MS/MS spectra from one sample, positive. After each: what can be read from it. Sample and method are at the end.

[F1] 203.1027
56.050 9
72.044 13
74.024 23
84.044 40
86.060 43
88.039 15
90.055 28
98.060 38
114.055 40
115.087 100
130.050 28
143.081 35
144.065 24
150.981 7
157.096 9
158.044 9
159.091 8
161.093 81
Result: Small ions: 144.065 C6H10NO3+, 143.081 C6H11N2O2+, 130.050 C5H8NO3+, 115.087 C5H11N2O+, 114.055 C5H8NO2+, 98.060 C5H8NO+, 90.055 C3H8NO2+, 88.039 C3H6NO2+, 86.060 C4H8NO+, 84.044 C4H6NO+, 74.024 C2H4NO2+, 72.044 C3H6NO+, 56.050 C3H6N+. Often a marker: 84.044 (glutamate or glutamine fragment); isomers are possible. No formula scored well. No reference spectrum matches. RT 8.1 min.

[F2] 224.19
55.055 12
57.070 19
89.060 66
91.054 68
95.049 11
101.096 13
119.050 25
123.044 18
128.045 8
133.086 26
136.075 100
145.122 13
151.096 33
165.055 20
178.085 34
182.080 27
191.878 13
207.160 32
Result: No formula scored well. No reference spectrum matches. RT 8.1 min.

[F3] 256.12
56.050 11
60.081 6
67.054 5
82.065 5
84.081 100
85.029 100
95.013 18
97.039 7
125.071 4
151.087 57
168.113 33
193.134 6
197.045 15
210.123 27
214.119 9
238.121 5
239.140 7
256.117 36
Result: Small ions: 168.113 C8H14N3O+, 151.087 C8H11N2O+, 97.039 C4H5N2O+, 85.029 C4H5O2+, 84.081 C5H10N+, 82.065 C5H8N+, 60.081 C3H10N+, 56.050 C3H6N+. Often a marker: 85.029 (the acylcarnitine marker), 84.081 (lysine or pipecolate immonium); isomers are possible. No formula scored well. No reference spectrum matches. RT 8.1 min.

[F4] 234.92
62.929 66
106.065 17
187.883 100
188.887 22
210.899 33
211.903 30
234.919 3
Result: Reads as inorganic or metal-containing ion. (p = 0.80). RT 8.1 min.

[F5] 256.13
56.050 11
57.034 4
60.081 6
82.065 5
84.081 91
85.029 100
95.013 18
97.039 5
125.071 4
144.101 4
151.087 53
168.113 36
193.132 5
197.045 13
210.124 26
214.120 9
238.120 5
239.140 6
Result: Small ions: 168.113 C8H14N3O+, 151.087 C8H11N2O+, 97.039 C4H5N2O+, 95.013 C5H3O2+, 85.029 C4H5O2+, 84.081 C5H10N+, 82.065 C5H8N+, 60.081 C3H10N+, 56.050 C3H6N+. Often a marker: 85.029 (the acylcarnitine marker), 84.081 (lysine or pipecolate immonium); isomers are possible. No formula scored well. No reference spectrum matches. RT 8.1 min.

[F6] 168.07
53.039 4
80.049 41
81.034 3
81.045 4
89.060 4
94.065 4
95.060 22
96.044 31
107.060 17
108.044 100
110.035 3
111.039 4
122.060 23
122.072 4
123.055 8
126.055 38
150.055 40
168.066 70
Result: Small ions: 107.060 C6H7N2+, 95.060 C5H7N2+. No formula scored well. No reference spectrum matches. RT 8.1 min.

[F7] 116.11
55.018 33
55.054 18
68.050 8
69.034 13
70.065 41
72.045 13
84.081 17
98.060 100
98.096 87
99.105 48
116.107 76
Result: No formula scored well. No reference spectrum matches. RT 8.1 min.

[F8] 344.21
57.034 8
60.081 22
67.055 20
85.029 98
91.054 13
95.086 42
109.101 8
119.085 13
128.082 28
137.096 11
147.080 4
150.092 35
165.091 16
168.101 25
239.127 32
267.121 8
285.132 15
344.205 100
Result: Small ions: 150.092 C9H12NO+, 137.096 C9H13O+, 128.082 C5H10N3O+, 119.085 C9H11+, 109.101 C8H13+, 95.086 C7H11+, 91.054 C7H7+, 85.029 C4H5O2+, 67.055 C5H7+, 60.081 C3H10N+, 57.034 C3H5O+. Often a marker: 85.029 (the acylcarnitine marker); isomers are possible. No formula scored well. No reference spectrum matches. RT 8.1 min.

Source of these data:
Organism or sample type: Homo sapiens
Mass spectrometer: Q Exactive
Study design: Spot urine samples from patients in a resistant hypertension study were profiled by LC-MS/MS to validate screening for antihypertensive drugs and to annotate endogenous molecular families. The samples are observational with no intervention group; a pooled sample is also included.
Run details: method: pHILIC, Q Exactive, positive mode MS/MS; extract: chloroform/methanol/water (1:3:1); smoking: NonSmoker; material: urine; clinical group: resistant hypertension patients
Title: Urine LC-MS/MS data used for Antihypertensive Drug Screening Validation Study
